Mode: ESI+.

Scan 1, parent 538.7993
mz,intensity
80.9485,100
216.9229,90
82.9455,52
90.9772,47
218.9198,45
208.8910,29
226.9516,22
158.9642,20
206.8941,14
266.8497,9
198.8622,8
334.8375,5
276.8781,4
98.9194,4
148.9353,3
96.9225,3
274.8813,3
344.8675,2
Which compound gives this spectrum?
Reads as inorganic or metal-containing ion. (p = 0.80). RT = 45 s

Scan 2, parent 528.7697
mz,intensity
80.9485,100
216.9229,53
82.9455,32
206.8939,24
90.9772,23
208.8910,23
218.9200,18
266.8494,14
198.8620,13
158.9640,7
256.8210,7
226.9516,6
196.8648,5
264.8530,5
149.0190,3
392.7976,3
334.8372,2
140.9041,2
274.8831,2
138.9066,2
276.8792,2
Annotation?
Reads as inorganic or metal-containing ion. (p = 0.80). RT = 46 s

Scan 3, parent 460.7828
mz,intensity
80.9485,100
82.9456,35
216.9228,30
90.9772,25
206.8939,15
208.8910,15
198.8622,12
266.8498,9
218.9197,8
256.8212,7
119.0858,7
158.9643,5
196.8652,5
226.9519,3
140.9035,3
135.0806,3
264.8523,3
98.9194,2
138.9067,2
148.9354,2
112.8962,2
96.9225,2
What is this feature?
Reads as inorganic or metal-containing ion. (p = 0.80). RT = 54 s

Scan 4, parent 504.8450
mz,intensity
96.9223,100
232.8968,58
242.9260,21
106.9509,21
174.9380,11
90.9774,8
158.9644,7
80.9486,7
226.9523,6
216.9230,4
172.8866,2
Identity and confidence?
Reads as inorganic or metal-containing ion. (p = 0.80). RT = 58 s

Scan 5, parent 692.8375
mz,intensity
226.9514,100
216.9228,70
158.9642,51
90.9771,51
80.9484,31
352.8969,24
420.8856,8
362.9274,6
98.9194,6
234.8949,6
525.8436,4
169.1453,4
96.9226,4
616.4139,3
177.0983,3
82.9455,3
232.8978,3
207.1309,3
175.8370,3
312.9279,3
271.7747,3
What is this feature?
Reads as inorganic or metal-containing ion. (p = 0.80). RT = 60 s

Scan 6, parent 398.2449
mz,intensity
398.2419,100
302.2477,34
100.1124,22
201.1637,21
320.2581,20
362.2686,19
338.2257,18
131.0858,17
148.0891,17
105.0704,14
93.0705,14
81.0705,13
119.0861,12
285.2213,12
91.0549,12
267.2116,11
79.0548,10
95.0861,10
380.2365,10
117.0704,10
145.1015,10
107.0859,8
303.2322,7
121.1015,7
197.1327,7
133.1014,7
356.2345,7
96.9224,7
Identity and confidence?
Precursor loses H2O to 380.2365, HCl to 362.2686, C2H2O to 356.2345, C2H4O2 to 338.2257. By mass alone: 145.1015 C11H13+, 133.1014 C10H13+, 131.0858 C10H11+, 121.1015 C9H13+, 119.0861 C9H11+, 117.0704 C9H9+, 107.0859 C8H11+, 105.0704 C8H9+, 100.1124 C6H14N+, 95.0861 C7H11+, 93.0705 C7H9+, 91.0549 C7H7+, 81.0705 C6H9+, 79.0548 C6H7+. Possible markers: 91.0549 (benzyl or tropylium). No confident formula. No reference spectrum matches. RT = 61 s

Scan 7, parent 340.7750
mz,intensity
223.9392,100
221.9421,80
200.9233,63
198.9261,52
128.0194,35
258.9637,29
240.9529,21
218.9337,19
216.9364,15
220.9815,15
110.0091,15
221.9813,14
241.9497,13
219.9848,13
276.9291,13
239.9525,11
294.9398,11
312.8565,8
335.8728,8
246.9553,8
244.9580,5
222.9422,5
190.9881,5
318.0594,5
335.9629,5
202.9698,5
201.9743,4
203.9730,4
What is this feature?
Reads as inorganic or metal-containing ion. (p = 0.65). RT = 65 s

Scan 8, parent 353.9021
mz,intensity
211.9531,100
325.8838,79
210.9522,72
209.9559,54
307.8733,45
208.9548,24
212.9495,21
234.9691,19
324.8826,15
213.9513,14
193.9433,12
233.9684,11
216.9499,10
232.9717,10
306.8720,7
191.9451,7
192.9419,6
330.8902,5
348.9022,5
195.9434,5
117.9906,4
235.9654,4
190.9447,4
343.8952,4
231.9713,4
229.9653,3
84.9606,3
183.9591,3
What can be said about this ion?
Reads as inorganic or metal-containing ion. (p = 0.65). RT = 65 s

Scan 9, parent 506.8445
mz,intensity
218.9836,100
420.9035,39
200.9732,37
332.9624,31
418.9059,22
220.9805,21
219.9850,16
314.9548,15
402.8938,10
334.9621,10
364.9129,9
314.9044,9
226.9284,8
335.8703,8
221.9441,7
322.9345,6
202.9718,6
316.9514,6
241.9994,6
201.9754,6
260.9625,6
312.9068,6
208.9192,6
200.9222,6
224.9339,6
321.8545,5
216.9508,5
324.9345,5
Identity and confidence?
Reads as inorganic or metal-containing ion. (p = 0.65). RT = 65 s

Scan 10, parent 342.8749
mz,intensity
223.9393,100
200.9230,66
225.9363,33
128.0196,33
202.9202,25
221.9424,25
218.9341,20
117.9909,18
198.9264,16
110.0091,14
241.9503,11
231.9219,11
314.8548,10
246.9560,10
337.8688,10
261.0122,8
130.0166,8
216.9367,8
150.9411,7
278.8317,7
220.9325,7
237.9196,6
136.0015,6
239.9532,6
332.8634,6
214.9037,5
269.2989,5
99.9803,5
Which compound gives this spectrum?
Reads as inorganic or metal-containing ion. (p = 0.65). RT = 66 s

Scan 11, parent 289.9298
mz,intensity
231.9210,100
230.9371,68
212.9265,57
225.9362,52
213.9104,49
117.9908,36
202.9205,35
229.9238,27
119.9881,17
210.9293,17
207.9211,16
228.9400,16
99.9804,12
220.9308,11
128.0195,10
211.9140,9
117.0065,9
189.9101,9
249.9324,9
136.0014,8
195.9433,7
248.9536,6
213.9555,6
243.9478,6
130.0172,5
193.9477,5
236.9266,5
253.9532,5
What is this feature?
Reads as inorganic or metal-containing ion. (p = 0.65). RT = 67 s

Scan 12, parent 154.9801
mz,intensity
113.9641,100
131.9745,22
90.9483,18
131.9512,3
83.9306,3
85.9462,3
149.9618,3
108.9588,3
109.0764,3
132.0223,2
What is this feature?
Reads as inorganic or metal-containing ion. (p = 0.65). RT = 68 s

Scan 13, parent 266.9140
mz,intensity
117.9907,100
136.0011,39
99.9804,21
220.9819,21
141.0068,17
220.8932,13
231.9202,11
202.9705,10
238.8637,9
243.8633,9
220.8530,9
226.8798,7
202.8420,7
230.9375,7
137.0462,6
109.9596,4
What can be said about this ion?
Reads as inorganic or metal-containing ion. (p = 0.65). RT = 68 s

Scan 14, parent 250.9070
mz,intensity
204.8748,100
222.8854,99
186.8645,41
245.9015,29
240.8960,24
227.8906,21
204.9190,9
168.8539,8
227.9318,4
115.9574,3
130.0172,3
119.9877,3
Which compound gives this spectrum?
Reads as inorganic or metal-containing ion. (p = 0.65). RT = 69 s

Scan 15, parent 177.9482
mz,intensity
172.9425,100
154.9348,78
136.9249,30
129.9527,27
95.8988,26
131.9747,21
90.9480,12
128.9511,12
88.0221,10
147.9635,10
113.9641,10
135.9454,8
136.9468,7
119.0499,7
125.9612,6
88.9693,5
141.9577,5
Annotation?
Reads as inorganic or metal-containing ion. (p = 0.65). RT = 79 s

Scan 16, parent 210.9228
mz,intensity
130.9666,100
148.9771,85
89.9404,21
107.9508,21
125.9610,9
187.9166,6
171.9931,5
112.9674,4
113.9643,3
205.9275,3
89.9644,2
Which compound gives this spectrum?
Reads as inorganic or metal-containing ion. (p = 0.80). RT = 79 s

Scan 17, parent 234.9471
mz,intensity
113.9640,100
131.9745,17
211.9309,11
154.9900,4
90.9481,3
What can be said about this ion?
Reads as inorganic or metal-containing ion. (p = 0.80). RT = 80 s

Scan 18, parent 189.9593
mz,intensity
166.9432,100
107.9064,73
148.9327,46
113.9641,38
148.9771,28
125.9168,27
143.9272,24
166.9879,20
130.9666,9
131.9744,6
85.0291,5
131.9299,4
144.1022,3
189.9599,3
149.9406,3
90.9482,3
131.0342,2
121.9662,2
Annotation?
Reads as inorganic or metal-containing ion. (p = 0.80). RT = 82 s

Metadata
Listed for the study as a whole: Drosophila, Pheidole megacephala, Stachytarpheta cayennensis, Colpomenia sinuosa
Acquired on: Q Exactive
Extract: methanol-water (7:3)
Method: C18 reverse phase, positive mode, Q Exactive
Latitude and longitude as deposited: 21.64 N, 158.07 W
Data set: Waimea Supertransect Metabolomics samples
